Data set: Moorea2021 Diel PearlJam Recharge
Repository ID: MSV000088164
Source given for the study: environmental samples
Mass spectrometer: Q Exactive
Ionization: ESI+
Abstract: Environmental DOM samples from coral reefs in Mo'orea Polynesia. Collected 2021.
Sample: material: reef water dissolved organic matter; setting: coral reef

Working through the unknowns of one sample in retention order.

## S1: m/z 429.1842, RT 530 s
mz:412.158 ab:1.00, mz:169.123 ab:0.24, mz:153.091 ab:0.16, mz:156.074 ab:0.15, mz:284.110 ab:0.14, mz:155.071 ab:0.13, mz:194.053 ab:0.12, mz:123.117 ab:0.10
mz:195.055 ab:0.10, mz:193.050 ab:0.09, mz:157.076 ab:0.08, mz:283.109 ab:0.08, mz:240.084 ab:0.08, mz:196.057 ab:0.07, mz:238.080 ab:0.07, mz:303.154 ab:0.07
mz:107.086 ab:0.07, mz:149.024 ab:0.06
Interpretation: Neutral losses: NH3 to 412.158. Fragments with one fitting formula: 169.123 C10H17O2+, 155.071 C8H11O3+, 153.091 C9H13O2+, 123.117 C9H15+, 107.086 C8H11+.

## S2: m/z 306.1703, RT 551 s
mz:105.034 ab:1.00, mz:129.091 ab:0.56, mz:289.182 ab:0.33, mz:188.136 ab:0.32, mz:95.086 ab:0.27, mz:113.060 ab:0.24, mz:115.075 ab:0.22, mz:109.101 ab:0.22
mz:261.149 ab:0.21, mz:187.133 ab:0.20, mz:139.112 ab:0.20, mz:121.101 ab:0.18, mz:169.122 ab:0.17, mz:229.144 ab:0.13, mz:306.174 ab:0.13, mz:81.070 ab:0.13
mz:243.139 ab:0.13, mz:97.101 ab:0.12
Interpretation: Tentative composition C17H24NO4+. (p = 0.61).
Peak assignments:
  81.070: C6H9+
  95.086: C7H11+
  97.101: C7H13+
  105.034: C7H5O+
  109.101: C8H13+
  113.060: C6H9O2+
  115.075: C6H11O2+
  121.101: C9H13+
  129.091: C7H13O2+
  139.112: C9H15O+
  169.122: C10H17O2+
  187.133: C10H19O3+
  229.144: C12H21O4+ loss of C5H3N
  243.139: C16H19O2+ loss of CH5NO2
  261.149: C16H21O3+ loss of CH3NO
  306.174: C17H24NO4+ precursor

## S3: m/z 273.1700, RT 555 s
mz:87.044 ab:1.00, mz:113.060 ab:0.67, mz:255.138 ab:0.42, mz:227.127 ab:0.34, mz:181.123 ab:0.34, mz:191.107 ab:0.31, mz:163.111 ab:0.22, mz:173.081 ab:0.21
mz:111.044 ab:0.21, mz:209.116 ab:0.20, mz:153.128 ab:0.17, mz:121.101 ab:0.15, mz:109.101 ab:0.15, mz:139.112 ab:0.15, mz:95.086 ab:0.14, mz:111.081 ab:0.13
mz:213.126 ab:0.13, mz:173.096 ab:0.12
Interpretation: Tentative composition C14H25O5+. (p = 0.60).
Peak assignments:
  87.044: C4H7O2+
  95.086: C7H11+
  109.101: C8H13+
  111.044: C6H7O2+
  111.081: C7H11O+
  113.060: C6H9O2+
  121.101: C9H13+
  139.112: C9H15O+
  153.128: C10H17O+
  163.111: C11H15O+
  173.081: C8H13O4+
  173.096: C12H13O+
  181.123: C11H17O2+ loss of C3H8O3
  191.107: C12H15O2+ loss of C2H10O3

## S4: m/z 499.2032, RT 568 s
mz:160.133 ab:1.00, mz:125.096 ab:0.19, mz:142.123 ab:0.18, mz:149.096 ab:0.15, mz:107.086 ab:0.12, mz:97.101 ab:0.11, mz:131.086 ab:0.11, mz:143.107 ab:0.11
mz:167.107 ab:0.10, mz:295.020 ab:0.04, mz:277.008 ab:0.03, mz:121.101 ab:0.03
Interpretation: Fragments with one fitting formula: 167.107 C10H15O2+, 160.133 C8H18NO2+, 149.096 C10H13O+, 143.107 C8H15O2+, 142.123 C8H16NO+, 131.086 C10H11+, 125.096 C8H13O+, 107.086 C8H11+, 97.101 C7H13+.

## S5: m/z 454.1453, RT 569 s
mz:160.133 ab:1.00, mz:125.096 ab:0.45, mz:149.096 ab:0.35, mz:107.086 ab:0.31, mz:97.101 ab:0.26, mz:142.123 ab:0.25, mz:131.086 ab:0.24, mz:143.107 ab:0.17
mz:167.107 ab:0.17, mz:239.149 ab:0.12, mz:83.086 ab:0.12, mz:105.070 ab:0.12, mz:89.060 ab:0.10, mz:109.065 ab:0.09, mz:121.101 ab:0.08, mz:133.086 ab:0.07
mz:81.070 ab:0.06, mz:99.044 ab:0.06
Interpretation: Fragments with one fitting formula: 160.133 C8H18NO2+, 149.096 C10H13O+, 143.107 C8H15O2+, 142.123 C8H16NO+, 133.086 C6H13O3+, 131.086 C10H11+, 125.096 C8H13O+, 121.101 C9H13+, 109.065 C7H9O+, 107.086 C8H11+, 105.070 C8H9+, 99.044 C5H7O2+, 97.101 C7H13+, 89.060 C4H9O2+, 83.086 C6H11+, 81.070 C6H9+. Formula candidates: C15H30NNaO11P+ (100% of fragment height); C19H24N3O10+ (100% of fragment height).

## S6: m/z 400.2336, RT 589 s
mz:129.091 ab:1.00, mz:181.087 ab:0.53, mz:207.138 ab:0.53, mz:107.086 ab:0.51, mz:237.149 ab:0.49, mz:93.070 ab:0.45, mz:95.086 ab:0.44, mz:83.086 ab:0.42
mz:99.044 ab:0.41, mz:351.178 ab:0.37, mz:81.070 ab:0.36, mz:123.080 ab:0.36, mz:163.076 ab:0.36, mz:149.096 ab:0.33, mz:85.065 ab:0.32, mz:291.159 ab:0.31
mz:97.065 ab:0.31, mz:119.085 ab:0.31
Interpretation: Ion C20H34NO7+, likely [M+NH4]+ of C20H30O7; structure open. (p = 0.82).
Peak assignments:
  81.070: C6H9+
  83.086: C6H11+
  85.065: C5H9O+
  93.070: C7H9+
  95.086: C7H11+
  97.065: C6H9O+
  99.044: C5H7O2+
  107.086: C8H11+
  119.085: C9H11+
  123.080: C8H11O+
  129.091: C7H13O2+
  149.096: C10H13O+
  163.076: C10H11O2+
  181.087: C10H13O3+
  207.138: C13H19O2+
  237.149: C14H21O3+
  291.159: C17H23O4+

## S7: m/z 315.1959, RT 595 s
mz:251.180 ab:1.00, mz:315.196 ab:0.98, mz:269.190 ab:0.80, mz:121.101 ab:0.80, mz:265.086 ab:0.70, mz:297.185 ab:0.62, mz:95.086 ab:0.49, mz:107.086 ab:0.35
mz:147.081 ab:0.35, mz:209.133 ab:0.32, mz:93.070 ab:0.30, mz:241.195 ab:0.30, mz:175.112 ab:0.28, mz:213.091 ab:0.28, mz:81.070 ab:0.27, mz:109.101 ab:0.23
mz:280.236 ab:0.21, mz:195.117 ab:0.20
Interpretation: The ion is C20H27O3+. This scan alone may not settle the call. (p = 0.97).
Peak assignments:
  81.070: C6H9+
  93.070: C7H9+
  95.086: C7H11+
  107.086: C8H11+
  109.101: C8H13+
  121.101: C9H13+
  147.081: C10H11O+
  175.112: C12H15O+
  195.117: C15H15+
  209.133: C16H17+
  213.091: C14H13O2+
  241.195: C18H25+ loss of C2H2O3
  251.180: C19H23+ loss of CH2O2 + H2O
  269.190: C19H25O+ loss of CH2O2
  297.185: C20H25O2+ loss of H2O
  315.196: C20H27O3+ precursor

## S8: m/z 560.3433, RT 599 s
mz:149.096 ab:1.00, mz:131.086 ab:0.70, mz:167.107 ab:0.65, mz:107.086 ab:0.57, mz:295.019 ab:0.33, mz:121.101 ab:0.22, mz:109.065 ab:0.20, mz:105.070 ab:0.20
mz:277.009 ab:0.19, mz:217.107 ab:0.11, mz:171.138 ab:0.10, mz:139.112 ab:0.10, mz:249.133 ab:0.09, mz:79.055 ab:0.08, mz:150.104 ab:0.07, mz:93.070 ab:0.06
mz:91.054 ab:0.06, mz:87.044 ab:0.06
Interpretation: Tentative composition C28H50NO10+. (p = 0.70).
Peak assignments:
  79.055: C6H7+
  87.044: C4H7O2+
  91.054: C7H7+
  93.070: C7H9+
  105.070: C8H9+
  107.086: C8H11+
  109.065: C7H9O+
  121.101: C9H13+
  131.086: C10H11+
  139.112: C9H15O+
  149.096: C10H13O+
  167.107: C10H15O2+
  171.138: C10H19O2+
  217.107: C10H17O5+
  249.133: C11H21O6+

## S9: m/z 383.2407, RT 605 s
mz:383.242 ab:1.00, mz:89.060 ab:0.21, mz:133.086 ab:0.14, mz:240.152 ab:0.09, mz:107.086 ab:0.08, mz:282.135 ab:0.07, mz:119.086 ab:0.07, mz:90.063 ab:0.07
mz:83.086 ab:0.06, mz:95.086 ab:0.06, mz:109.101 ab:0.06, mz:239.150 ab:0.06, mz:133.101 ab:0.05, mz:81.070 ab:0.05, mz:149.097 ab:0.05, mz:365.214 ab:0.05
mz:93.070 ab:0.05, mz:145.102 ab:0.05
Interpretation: Tentative composition C19H36NaO6+. Another ion of the same compound would help confirm this. (p = 0.68).
Peak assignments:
  81.070: C6H9+
  83.086: C6H11+
  89.060: C4H9O2+
  93.070: C7H9+
  95.086: C7H11+
  107.086: C8H11+
  109.101: C8H13+
  119.086: C9H11+
  133.086: C6H13O3+
  133.101: C10H13+
  145.102: C11H13+
  149.097: C10H13O+
  239.150: C10H23O6+
  383.242: C19H36NaO6+ precursor

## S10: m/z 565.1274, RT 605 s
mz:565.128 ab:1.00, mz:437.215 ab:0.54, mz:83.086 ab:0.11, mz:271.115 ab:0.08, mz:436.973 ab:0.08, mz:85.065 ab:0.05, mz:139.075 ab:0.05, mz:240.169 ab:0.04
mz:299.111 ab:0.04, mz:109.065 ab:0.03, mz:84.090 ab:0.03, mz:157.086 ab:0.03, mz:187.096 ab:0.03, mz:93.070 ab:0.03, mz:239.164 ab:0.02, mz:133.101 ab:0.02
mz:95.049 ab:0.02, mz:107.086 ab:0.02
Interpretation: Fragments with one fitting formula: 109.065 C7H9O+, 85.065 C5H9O+, 83.086 C6H11+.

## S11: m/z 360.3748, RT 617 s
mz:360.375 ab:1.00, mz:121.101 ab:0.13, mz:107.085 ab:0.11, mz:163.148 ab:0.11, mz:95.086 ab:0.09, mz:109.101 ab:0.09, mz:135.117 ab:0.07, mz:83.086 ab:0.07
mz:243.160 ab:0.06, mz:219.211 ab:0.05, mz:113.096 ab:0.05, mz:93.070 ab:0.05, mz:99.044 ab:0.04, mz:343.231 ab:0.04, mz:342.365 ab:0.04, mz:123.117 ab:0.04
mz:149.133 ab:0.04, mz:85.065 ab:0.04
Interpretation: Neutral losses: H2O to 342.365. Fragments with one fitting formula: 149.133 C11H17+, 135.117 C10H15+, 123.117 C9H15+, 121.101 C9H13+, 113.096 C7H13O+, 109.101 C8H13+, 107.085 C8H11+, 99.044 C5H7O2+, 95.086 C7H11+, 93.070 C7H9+, 85.065 C5H9O+, 83.086 C6H11+.

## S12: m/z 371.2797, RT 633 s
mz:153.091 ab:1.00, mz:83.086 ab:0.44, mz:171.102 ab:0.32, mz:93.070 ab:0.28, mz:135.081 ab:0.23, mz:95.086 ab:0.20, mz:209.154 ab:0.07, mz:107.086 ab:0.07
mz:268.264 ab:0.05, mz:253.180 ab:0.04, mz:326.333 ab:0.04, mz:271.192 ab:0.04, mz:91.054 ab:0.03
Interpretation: Tentative composition C21H39O5+. (p = 0.84).
Peak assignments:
  83.086: C6H11+
  93.070: C7H9+
  95.086: C7H11+
  107.086: C8H11+
  135.081: C9H11O+
  153.091: C9H13O2+
  171.102: C9H15O3+
  209.154: C13H21O2+
  253.180: C15H25O3+

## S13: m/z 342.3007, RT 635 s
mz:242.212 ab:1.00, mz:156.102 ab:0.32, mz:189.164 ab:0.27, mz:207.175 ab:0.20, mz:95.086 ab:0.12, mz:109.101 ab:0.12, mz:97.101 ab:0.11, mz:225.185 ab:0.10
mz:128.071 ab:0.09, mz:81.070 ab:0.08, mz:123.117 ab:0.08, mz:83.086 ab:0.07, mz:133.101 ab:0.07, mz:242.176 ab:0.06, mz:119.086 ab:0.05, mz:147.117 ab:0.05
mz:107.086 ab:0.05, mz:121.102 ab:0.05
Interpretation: Tentative composition C20H40NO3+. (p = 0.84).
Peak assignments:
  81.070: C6H9+
  83.086: C6H11+
  95.086: C7H11+
  97.101: C7H13+
  107.086: C8H11+
  109.101: C8H13+
  119.086: C9H11+
  121.102: C9H13+
  123.117: C9H15+
  133.101: C10H13+
  147.117: C11H15+
  156.102: C8H14NO2+
  225.185: C14H25O2+
  242.212: C14H28NO2+

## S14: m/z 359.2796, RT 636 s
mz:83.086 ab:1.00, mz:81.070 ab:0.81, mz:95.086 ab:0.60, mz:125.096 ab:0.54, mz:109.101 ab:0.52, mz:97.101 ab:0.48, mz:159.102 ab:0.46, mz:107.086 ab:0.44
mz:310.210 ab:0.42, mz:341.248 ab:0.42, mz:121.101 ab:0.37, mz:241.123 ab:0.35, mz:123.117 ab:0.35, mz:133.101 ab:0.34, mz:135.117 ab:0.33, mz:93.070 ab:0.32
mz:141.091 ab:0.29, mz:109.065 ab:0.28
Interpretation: Ion C20H39O5+, likely [M+H]+ of C20H38O5; structure open. (p = 0.86).
Peak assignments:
  81.070: C6H9+
  83.086: C6H11+
  93.070: C7H9+
  95.086: C7H11+
  97.101: C7H13+
  107.086: C8H11+
  109.065: C7H9O+
  109.101: C8H13+
  121.101: C9H13+
  123.117: C9H15+
  125.096: C8H13O+
  133.101: C10H13+
  135.117: C10H15+
  141.091: C8H13O2+
  159.102: C8H15O3+

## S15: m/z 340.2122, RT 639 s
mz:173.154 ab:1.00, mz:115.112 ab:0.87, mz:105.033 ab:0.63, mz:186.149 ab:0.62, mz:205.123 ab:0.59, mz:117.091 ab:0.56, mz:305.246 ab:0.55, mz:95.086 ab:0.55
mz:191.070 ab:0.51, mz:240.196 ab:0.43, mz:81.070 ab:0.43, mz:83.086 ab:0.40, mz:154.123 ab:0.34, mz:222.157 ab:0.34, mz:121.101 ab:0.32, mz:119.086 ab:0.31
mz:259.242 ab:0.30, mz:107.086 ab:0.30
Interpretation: Tentative composition C18H30NO5+. (p = 0.87).
Peak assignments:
  81.070: C6H9+
  83.086: C6H11+
  95.086: C7H11+
  105.033: C7H5O+
  107.086: C8H11+
  115.112: C7H15O+
  117.091: C6H13O2+
  119.086: C9H11+
  121.101: C9H13+
  154.123: C9H16NO+
  173.154: C10H21O2+
  186.149: C10H20NO2+
  205.123: C13H17O2+
  240.196: C14H26NO2+

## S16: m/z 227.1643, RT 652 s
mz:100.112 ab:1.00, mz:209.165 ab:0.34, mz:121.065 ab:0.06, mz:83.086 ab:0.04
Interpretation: Tentative composition C13H23O3+. The call may need more than this one scan. Some main peaks are unassigned, so the spectrum may be mixed.

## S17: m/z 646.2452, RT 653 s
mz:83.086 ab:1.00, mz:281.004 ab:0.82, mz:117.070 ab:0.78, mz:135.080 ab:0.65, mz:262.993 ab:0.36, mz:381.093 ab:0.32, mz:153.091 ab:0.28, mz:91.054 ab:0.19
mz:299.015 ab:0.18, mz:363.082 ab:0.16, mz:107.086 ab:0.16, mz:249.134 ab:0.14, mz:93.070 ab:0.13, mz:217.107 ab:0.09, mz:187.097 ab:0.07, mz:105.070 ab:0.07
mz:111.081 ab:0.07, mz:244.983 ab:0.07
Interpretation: Fragments with one fitting formula: 135.080 C9H11O+, 117.070 C9H9+, 111.081 C7H11O+, 107.086 C8H11+, 105.070 C8H9+, 93.070 C7H9+, 91.054 C7H7+, 83.086 C6H11+. Often a marker: 91.054 (benzyl or tropylium); isomers are possible. Formula candidates: C23H46NNaO16P+ (100% of fragment height).

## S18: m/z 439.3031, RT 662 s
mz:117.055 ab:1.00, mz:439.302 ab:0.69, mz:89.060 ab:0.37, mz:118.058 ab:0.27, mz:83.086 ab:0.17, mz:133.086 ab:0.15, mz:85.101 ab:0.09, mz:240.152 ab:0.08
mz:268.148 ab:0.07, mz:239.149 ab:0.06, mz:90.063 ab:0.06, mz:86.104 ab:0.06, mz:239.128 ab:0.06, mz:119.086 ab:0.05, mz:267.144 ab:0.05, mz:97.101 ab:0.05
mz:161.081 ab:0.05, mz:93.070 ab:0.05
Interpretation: Tentative composition C23H44NaO6+. Another ion of the same compound would help confirm this. (p = 0.73).
Peak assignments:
  83.086: C6H11+
  85.101: C6H13+
  93.070: C7H9+
  97.101: C7H13+
  117.055: C5H9O3+
  119.086: C9H11+
  161.081: C7H13O4+
  239.128: C13H19O4+
  239.149: C10H23O6+
  439.302: C23H44NaO6+ precursor

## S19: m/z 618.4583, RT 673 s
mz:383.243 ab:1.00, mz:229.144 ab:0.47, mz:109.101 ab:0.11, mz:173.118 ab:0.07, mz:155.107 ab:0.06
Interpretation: Fragments with one fitting formula: 173.118 C9H17O3+, 155.107 C9H15O2+, 109.101 C8H13+.

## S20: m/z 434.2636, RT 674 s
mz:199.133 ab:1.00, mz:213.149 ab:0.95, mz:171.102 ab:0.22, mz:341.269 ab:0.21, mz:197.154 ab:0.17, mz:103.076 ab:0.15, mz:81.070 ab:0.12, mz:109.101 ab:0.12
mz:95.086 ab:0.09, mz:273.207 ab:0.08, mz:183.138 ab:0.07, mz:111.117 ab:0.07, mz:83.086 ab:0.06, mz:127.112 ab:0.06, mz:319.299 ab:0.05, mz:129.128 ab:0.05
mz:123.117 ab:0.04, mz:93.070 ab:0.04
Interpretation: Fragments with one fitting formula: 171.102 C9H15O3+, 127.112 C8H15O+, 111.117 C8H15+, 109.101 C8H13+, 103.076 C5H11O2+, 95.086 C7H11+, 83.086 C6H11+, 81.070 C6H9+.

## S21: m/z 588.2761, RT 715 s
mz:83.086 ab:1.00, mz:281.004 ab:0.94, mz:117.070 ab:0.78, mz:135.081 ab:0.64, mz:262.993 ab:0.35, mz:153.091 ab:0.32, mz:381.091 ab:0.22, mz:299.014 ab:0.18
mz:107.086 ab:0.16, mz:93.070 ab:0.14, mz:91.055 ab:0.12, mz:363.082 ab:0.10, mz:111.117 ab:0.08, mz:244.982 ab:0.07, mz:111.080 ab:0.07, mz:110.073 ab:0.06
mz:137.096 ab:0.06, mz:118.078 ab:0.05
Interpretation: Fragments with one fitting formula: 137.096 C9H13O+, 135.081 C9H11O+, 117.070 C9H9+, 111.117 C8H15+, 111.080 C7H11O+, 107.086 C8H11+, 93.070 C7H9+, 91.055 C7H7+, 83.086 C6H11+.

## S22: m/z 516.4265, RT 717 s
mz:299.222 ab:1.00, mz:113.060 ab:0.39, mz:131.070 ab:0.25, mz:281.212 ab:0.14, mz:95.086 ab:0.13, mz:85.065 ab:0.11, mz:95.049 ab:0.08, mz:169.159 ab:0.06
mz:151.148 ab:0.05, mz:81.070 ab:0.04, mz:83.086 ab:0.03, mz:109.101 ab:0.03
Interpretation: Tentative composition C29H58NO6+.
Peak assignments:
  81.070: C6H9+
  85.065: C5H9O+
  95.049: C6H7O+
  95.086: C7H11+
  113.060: C6H9O2+
  131.070: C6H11O3+
  151.148: C11H19+
  169.159: C11H21O+
  281.212: C17H29O3+
  299.222: C17H31O4+

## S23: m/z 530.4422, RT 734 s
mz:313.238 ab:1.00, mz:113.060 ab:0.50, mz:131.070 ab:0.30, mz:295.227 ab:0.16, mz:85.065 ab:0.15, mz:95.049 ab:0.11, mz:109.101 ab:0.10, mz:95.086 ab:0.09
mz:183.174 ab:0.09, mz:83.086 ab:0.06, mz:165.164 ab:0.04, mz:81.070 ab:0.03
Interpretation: Tentative composition C30H60NO6+.
Peak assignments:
  83.086: C6H11+
  85.065: C5H9O+
  95.049: C6H7O+
  95.086: C7H11+
  109.101: C8H13+
  113.060: C6H9O2+
  131.070: C6H11O3+
  165.164: C12H21+
  183.174: C12H23O+
  313.238: C18H33O4+

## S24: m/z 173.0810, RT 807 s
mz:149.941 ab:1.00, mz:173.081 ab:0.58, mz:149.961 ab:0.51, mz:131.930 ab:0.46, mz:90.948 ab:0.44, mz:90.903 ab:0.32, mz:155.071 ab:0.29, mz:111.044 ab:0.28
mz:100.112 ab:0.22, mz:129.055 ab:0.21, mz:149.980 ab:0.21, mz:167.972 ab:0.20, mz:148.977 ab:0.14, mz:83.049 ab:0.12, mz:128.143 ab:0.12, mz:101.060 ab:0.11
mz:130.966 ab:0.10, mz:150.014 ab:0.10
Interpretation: Tentative composition C8H13O4+. May be an in-source fragment. Some main peaks are unassigned, so the spectrum may be mixed.
